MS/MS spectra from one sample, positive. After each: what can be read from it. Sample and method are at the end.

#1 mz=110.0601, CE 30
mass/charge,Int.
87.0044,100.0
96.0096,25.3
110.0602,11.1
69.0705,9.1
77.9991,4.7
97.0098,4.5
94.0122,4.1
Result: Tentative composition C6H8NO+. Another ion of the same compound would help confirm this. Some main peaks are unassigned, so the spectrum may be mixed. The spectrum may be mixed. It comes off at 518 s.

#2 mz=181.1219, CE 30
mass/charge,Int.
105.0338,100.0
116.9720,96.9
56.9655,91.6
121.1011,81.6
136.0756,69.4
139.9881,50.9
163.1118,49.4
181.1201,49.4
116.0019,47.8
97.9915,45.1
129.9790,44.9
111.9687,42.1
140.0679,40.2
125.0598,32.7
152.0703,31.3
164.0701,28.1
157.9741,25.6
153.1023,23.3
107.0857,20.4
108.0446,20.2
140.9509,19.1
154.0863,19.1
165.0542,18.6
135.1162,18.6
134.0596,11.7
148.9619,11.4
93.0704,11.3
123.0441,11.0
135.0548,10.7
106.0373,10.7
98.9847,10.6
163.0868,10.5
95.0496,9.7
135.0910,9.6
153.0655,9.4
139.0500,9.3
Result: Tentative composition C11H17O2+. Some main peaks are unassigned, so the spectrum may be mixed. The spectrum may be mixed. It comes off at 518 s.

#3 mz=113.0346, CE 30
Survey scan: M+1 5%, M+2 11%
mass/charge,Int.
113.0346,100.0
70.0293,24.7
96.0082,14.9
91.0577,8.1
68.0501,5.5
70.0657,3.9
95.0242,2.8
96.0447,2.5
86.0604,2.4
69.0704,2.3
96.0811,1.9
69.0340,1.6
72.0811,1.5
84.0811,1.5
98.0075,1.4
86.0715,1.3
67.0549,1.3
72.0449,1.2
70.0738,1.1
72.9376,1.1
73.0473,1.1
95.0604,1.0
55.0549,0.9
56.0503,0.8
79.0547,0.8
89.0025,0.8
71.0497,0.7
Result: [M+H]+ of C4H4N2O2; best candidate, uncertain: Uracil, O=c1cc[nH]c(=O)[nH]1. It comes off at 519 s.
Annotated peaks: m/z 113.0346 C4H5N2O2+ (precursor) | m/z 96.0082 C4H2NO2+ (NH3 lost) | m/z 95.0242 C4H3N2O+ (H2O lost) | m/z 70.0293 C3H4NO+ (HNCO lost)
Possible structures for C4H4N2O2 [M+H]+ (probability): 56% Uracil, O=c1cc[nH]c(=O)[nH]1 | 44% not listed

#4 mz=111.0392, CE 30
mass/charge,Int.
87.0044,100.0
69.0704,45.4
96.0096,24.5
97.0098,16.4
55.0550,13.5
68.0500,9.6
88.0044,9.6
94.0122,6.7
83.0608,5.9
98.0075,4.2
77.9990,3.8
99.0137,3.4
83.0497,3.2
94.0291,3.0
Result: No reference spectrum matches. No confident formula. The spectrum may be mixed. It comes off at 519 s.

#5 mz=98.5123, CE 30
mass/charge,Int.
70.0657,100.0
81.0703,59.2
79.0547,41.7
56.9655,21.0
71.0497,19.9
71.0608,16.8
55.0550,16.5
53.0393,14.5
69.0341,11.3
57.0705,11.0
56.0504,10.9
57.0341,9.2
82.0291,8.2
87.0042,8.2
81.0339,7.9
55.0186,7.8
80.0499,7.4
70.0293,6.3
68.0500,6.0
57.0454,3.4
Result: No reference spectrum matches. No confident formula. The spectrum may be mixed. It comes off at 519 s.

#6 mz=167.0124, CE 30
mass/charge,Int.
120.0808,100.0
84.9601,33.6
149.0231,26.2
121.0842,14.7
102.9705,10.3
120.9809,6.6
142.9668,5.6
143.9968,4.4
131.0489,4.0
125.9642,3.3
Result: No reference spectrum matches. No confident formula. The spectrum may be mixed. It comes off at 520 s.

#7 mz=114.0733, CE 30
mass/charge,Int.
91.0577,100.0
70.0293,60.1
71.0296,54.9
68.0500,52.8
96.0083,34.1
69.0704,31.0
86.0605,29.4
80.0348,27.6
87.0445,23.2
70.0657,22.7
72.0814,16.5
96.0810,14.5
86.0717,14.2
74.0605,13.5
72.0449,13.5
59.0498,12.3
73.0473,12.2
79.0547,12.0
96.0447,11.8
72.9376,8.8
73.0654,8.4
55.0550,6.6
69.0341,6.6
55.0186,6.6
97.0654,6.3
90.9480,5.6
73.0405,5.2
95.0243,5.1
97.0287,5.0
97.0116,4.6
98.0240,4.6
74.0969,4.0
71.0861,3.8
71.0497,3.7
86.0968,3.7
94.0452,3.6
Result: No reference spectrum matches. No confident formula. The spectrum may be mixed. It comes off at 520 s.

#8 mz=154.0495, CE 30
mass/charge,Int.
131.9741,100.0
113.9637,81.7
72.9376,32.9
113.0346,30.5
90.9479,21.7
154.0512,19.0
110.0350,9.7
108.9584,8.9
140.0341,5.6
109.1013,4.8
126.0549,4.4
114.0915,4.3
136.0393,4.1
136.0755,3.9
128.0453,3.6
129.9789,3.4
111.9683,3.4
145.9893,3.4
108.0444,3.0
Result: Tentative composition C7H8NO3+. Some main peaks are unassigned, so the spectrum may be mixed. The spectrum may be mixed. It comes off at 520 s.

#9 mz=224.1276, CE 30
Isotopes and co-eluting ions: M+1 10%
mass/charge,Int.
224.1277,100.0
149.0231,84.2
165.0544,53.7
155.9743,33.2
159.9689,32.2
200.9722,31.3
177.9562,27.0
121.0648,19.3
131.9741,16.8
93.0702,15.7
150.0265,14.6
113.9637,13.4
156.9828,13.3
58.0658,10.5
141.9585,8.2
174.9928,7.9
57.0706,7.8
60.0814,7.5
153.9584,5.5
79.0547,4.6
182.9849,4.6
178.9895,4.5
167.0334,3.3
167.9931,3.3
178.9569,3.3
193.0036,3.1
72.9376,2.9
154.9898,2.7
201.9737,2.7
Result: Tentative composition C12H18NO3+. Some main peaks are unassigned, so the spectrum may be mixed. It comes off at 520 s.

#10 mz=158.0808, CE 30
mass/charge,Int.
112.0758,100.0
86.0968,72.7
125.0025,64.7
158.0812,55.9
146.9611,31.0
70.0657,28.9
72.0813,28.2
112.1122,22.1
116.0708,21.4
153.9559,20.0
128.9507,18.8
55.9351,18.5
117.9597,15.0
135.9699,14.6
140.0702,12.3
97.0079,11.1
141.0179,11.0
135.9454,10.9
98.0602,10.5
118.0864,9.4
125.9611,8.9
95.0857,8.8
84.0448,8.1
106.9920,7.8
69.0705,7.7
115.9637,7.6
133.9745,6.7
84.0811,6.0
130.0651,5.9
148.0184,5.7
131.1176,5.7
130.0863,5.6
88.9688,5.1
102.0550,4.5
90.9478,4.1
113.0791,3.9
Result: C7H12NO3+; most likely C7H11NO3 as [M+H]+. No structure assigned. The spectrum may be mixed. It comes off at 521 s.
Annotated peaks: m/z 158.0812 C7H12NO3+ (precursor) | m/z 140.0702 C7H10NO2+ (H2O lost) | m/z 130.0863 C6H12NO2+ (CO lost) | m/z 116.0708 C5H10NO2+ (C2H2O lost) | m/z 112.0758 C6H10NO+ (CH2O2 lost) | m/z 102.0550 C4H8NO2+ (C3H4O lost) | m/z 98.0602 C5H8NO+ (C2H4O2 lost) | m/z 86.0968 C5H12N+ (C2O3 lost) | m/z 84.0811 C5H10N+ (C2H2O3 lost) | m/z 84.0448 C4H6NO+ (C3H6O2 lost) | m/z 72.0813 C4H10N+ (C3H2O3 lost) | m/z 70.0657 C4H8N+ (C3H4O3 lost) | m/z 69.0705 C5H9+ (C2H3NO3 lost)

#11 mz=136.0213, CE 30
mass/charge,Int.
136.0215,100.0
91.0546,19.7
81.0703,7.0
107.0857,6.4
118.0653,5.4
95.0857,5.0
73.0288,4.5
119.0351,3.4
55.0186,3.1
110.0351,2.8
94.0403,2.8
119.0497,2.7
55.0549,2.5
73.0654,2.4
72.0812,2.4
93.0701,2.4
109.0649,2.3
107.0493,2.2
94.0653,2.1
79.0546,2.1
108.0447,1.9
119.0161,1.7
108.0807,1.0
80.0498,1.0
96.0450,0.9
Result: Tentative composition C7H6NS+. This spectrum alone may not be enough to confirm it. The spectrum may be mixed. It comes off at 521 s.

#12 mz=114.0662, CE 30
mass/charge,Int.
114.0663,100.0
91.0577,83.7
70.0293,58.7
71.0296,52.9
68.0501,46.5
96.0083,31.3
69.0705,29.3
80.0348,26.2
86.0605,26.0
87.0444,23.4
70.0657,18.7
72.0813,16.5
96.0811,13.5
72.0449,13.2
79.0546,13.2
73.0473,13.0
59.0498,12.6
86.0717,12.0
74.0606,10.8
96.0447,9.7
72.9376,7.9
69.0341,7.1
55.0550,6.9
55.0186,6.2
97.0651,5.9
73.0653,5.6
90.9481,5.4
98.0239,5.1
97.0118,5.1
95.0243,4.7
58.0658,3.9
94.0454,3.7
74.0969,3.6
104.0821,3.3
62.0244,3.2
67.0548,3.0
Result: Tentative composition C4H8N3O+. This spectrum alone may not be enough to confirm it. The spectrum may be mixed. It comes off at 521 s.

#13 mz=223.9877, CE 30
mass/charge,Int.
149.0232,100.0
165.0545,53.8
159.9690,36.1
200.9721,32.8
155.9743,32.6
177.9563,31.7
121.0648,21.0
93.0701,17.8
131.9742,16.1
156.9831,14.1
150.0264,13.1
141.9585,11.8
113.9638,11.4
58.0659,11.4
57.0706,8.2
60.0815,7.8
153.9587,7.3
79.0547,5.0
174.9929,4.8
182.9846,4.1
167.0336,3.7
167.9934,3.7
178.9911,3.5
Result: Likely inorganic or metal-containing ion. The spectrum may be mixed. It comes off at 521 s.

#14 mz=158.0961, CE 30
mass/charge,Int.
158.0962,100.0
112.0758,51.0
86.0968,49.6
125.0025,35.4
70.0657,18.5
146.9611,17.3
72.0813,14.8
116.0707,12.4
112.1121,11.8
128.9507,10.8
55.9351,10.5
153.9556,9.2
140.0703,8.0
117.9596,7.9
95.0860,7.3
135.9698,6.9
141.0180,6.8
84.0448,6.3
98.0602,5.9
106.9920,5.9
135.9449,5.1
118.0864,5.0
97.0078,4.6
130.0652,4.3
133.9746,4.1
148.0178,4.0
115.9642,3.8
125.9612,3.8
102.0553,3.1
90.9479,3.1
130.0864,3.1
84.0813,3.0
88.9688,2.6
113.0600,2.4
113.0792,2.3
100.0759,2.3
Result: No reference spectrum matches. No confident formula. By mass alone: 130.0652 C9H8N+, 95.0860 C7H11+, 84.0813 C5H10N+, 70.0657 C4H8N+. Commonly read as 70.0657 (proline immonium), though other structures fit. The spectrum may be mixed. It comes off at 521 s.

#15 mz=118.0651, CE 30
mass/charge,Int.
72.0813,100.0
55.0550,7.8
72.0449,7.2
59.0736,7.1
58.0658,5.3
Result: Composition C8H8N+; not identified further. The spectrum may be mixed. It comes off at 521 s.

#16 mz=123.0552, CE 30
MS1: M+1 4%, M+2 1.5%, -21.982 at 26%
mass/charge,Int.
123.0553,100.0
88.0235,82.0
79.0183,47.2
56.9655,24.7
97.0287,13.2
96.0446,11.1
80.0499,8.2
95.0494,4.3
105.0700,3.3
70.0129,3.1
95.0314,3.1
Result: C6H7N2O+; most likely C6H6N2O as [M+H]+. No structure assigned. It comes off at 522 s.

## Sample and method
Source: Mus musculus
Acquired on: Thermo Q Exactive Orbitrap
Run details: material: kidney; time: day 21 after surgery; strain: C57BL/6; method: positive mode; treatment: unilateral ischemia-reperfusion (UIR); fg-4592(10 mg/kg): 10
Dataset: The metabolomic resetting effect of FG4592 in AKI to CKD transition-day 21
